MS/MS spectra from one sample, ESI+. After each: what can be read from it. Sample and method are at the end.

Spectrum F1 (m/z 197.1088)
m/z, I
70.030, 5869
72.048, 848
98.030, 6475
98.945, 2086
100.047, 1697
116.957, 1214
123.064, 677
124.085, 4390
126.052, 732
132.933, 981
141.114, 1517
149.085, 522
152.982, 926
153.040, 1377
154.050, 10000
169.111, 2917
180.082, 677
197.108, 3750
Unassigned. Retention time: 4.5 min.

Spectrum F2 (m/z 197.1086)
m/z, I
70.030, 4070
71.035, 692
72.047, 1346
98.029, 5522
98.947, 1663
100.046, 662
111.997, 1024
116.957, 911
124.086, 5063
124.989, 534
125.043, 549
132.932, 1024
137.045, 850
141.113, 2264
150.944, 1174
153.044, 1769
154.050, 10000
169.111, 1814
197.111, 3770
Unassigned. Retention time: 4.5 min.

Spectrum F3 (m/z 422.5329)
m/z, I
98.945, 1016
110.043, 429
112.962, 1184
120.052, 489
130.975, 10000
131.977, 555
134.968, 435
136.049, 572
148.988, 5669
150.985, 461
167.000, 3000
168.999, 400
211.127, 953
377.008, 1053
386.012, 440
Reads as inorganic or metal-containing ion. Estimated probability 0.80. Retention time: 4.1 min.

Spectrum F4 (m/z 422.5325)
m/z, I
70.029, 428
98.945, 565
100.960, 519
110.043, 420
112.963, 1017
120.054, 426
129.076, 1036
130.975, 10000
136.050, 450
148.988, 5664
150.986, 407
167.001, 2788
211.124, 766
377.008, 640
Reads as inorganic or metal-containing ion. Estimated probability 0.80. Retention time: 4.1 min.

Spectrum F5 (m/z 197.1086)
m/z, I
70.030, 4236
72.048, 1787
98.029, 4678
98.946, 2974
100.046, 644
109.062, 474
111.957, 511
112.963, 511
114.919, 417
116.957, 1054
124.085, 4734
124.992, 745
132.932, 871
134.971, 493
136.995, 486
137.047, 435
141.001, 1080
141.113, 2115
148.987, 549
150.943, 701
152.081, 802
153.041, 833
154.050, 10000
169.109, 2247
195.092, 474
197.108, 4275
Unknown. Retention time: 3.9 min.

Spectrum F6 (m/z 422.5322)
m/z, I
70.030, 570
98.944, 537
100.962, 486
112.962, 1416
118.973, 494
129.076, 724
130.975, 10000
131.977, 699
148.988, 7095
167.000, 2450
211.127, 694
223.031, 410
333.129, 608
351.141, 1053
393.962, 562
Reads as inorganic or metal-containing ion. Estimated probability 0.80. Retention time: 4.3 min.

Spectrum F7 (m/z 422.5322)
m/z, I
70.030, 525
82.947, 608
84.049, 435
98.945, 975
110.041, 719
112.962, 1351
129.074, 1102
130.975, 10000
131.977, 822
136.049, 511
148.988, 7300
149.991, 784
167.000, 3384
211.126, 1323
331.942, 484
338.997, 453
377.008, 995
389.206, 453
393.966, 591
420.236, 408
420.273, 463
Reads as inorganic or metal-containing ion. Estimated probability 0.80. Retention time: 4.1 min.

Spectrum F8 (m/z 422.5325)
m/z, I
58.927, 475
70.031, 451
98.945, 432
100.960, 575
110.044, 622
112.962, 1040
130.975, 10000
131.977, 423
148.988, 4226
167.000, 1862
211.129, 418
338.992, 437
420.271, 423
Reads as inorganic or metal-containing ion. Estimated probability 0.80. Retention time: 4.8 min.

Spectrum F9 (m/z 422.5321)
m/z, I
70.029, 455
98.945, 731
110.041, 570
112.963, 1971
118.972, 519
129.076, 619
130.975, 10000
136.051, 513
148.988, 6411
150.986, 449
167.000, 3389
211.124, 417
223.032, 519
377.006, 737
Reads as inorganic or metal-containing ion. Estimated probability 0.80. Retention time: 4.2 min.

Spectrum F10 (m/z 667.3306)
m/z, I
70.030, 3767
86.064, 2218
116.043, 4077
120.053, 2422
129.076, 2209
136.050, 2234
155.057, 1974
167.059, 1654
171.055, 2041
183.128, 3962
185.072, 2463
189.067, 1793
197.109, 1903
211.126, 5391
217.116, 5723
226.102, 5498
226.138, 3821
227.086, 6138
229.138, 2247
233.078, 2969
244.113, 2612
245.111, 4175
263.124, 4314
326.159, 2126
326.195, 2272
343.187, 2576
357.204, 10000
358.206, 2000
Small ions: 136.050 C6H6N3O+. Retention time: 3.1 min.

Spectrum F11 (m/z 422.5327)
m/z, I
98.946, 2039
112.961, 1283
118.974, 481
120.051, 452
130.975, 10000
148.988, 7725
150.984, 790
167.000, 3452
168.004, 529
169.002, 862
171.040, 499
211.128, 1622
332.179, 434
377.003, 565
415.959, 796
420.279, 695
Reads as inorganic or metal-containing ion. Estimated probability 0.80. Retention time: 4.9 min.

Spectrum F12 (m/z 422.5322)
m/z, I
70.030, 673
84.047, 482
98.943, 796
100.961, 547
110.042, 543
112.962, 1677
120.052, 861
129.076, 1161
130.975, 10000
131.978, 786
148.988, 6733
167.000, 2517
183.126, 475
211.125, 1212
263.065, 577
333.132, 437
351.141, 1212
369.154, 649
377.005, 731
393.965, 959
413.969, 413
Reads as inorganic or metal-containing ion. Estimated probability 0.80. Retention time: 4.3 min.

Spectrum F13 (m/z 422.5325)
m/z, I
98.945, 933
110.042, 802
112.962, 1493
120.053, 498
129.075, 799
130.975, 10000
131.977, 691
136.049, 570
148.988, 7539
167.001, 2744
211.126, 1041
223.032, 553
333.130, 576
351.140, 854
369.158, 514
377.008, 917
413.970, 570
Reads as inorganic or metal-containing ion. Estimated probability 0.80. Retention time: 4.2 min.

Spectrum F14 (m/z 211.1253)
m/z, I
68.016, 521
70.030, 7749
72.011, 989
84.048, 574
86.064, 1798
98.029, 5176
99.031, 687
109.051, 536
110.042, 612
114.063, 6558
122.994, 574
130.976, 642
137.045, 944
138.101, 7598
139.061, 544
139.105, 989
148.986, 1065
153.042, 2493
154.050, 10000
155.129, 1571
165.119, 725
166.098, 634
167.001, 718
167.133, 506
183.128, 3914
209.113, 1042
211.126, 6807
No annotation. Retention time: 3.9 min.

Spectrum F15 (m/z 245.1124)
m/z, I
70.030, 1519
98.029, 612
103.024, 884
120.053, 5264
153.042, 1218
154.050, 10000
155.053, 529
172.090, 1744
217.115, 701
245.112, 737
Precursor loses C3H9NO2 to 154.050. Small ions: 154.050 C7H8NO3+. Retention time: 2.8 min.

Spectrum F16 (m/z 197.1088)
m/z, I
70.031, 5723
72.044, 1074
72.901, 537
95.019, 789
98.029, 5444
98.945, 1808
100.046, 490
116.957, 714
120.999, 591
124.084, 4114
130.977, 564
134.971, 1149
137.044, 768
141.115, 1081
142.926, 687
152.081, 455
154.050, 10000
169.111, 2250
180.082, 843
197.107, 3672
Not annotated. Retention time: 4.6 min.

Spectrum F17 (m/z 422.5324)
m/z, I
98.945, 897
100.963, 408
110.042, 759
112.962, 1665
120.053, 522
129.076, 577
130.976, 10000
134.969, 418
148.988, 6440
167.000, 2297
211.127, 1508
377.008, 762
Reads as inorganic or metal-containing ion. Estimated probability 0.80. Retention time: 4.0 min.

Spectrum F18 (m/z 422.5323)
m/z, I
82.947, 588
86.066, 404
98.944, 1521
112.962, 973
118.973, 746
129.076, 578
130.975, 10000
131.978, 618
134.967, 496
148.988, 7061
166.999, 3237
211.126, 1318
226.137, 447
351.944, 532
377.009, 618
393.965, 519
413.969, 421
Reads as inorganic or metal-containing ion. Estimated probability 0.80. Retention time: 4.3 min.

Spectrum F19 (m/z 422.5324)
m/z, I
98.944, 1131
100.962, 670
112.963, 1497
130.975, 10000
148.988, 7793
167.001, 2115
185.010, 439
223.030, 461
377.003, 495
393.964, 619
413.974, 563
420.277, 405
Reads as inorganic or metal-containing ion. Estimated probability 0.80. Retention time: 4.9 min.

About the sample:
Sample origin: Staphylococcus sp.
MS platform: impact HD
Preparation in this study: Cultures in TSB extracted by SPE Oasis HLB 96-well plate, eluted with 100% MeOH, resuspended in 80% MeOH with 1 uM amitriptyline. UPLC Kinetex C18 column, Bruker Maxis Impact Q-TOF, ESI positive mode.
Material: culture extract of skin isolate
Medium: TSB
Extract: SPE HLB, 100% MeOH elution
Setting: human skin isolate
Title: Human Skin Microbiome Isolates
Accession: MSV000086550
